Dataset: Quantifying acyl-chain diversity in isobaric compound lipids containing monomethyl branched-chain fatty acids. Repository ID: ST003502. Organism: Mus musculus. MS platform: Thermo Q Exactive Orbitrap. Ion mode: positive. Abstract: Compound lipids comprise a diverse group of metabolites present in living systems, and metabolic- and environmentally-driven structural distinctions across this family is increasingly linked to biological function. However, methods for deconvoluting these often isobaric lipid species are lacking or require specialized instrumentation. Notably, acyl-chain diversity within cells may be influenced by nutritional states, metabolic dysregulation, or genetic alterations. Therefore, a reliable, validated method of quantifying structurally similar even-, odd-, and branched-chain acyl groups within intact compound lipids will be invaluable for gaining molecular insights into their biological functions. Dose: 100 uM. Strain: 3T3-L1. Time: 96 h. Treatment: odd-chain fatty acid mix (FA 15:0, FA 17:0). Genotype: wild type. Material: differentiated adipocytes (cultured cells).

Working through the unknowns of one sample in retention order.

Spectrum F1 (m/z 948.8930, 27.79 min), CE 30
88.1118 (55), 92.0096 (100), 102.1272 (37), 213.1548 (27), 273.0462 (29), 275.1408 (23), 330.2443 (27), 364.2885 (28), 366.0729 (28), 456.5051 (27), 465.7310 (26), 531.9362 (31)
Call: Best ion formula, uncertain: C60H118NO6+. This scan alone may not settle the call.

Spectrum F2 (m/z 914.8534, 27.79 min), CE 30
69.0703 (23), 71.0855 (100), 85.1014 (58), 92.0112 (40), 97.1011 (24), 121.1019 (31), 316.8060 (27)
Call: Best ion formula, uncertain: C59H112NO5+.
Fragment ions: 69.0703: C5H9+ | 71.0855: C5H11+ | 85.1014: C6H13+ | 97.1011: C7H13+

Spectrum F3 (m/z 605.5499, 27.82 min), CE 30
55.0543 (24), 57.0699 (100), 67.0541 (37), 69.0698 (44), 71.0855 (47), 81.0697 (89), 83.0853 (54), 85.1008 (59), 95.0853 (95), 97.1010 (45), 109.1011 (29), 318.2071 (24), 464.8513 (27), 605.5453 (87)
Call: Composition C39H73O4+; not identified further. Likely class: Glycerolipids. This scan alone may not settle the call.
Fragment ions: 55.0543: C4H7+ | 57.0699: C4H9+ | 67.0541: C5H7+ | 69.0698: C5H9+ | 71.0855: C5H11+ | 81.0697: C6H9+ | 83.0853: C6H11+ | 85.1008: C6H13+ | 95.0853: C7H11+ | 97.1010: C7H13+ | 109.1011: C8H13+ | 605.5453: C39H73O4+ (precursor)

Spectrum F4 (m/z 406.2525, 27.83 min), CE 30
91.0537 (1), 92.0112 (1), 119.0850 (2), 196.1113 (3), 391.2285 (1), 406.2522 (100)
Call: Tentatively diAMS, CC(C)(c1ccccc1)c1ccc(Nc2ccc(C(C)(C)c3ccccc3)cc2)cc1 (C30H31N, [M+H]+). Likely class: Benzene and substituted derivatives.
Chance of each structure for C30H31N [M+H]+: diAMS, CC(C)(c1ccccc1)c1ccc(Nc2ccc(C(C)(C)c3ccccc3)cc2)cc1 0.68 | other 0.32
Fragment ions: 91.0537: C7H7+ | 119.0850: C9H11+ | 196.1113: C14H14N+ | 391.2285: C29H29N+• | 406.2522: C30H32N+ (precursor)

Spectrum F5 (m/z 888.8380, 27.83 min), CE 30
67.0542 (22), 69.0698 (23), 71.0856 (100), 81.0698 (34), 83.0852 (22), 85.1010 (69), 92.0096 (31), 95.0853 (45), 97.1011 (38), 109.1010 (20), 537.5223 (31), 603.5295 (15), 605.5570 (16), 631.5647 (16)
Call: Best ion formula, uncertain: C57H110NO5+.
Fragment ions: 67.0542: C5H7+ | 69.0698: C5H9+ | 71.0856: C5H11+ | 81.0698: C6H9+ | 83.0852: C6H11+ | 85.1010: C6H13+ | 95.0853: C7H11+ | 97.1011: C7H13+ | 109.1010: C8H13+ | 537.5223: C35H69O3+ | 631.5647: C41H75O4+

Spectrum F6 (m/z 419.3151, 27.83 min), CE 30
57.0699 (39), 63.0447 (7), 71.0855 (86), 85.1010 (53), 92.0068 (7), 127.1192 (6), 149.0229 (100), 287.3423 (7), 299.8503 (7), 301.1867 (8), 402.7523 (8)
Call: C26H43O4+; most likely C26H42O4 as [M+H]+. No structure assigned. Likely class: Benzene and substituted derivatives.
Chance of each structure for C26H42O4 [M+H]+: Diisononyl phthalate, CC(C)CCCCCCOC(=O)c1ccccc1C(=O)OCCCCCCC(C)C 0.30 | Bis(3,5,5-trimethylhexyl) phthalate, CC(CCOC(=O)c1ccccc1C(=O)OCCC(C)CC(C)(C)C)CC(C)(C)C 0.05 | bis(2,4-dimethylheptyl) benzene-1,2-dicarboxylate, CCCC(C)CC(C)COC(=O)c1ccccc1C(=O)OCC(C)CC(C)CCC 0.03 | other 0.62
Fragment ions: 57.0699: C4H9+ | 63.0447: C2H7O2+ | 71.0855: C5H11+ | 85.1010: C6H13+ | 149.0229: C8H5O3+

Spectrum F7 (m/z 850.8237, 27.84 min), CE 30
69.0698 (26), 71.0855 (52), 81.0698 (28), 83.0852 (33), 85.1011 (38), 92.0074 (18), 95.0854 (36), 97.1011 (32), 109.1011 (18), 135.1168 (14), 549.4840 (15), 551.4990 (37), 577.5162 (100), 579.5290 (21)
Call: Best ion formula, uncertain: C54H108NO5+. The spectrum may be mixed.
Fragment ions: 69.0698: C5H9+ | 71.0855: C5H11+ | 81.0698: C6H9+ | 83.0852: C6H11+ | 85.1011: C6H13+ | 95.0854: C7H11+ | 97.1011: C7H13+ | 109.1011: C8H13+ | 135.1168: C10H15+

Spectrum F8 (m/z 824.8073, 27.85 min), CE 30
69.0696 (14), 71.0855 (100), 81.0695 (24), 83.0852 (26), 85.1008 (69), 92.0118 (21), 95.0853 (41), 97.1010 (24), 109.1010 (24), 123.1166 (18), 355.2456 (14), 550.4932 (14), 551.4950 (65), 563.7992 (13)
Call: Best ion formula, uncertain: C52H106NO5+.
Fragment ions: 69.0696: C5H9+ | 71.0855: C5H11+ | 81.0695: C6H9+ | 83.0852: C6H11+ | 85.1008: C6H13+ | 95.0853: C7H11+ | 97.1010: C7H13+ | 109.1010: C8H13+ | 123.1166: C9H15+
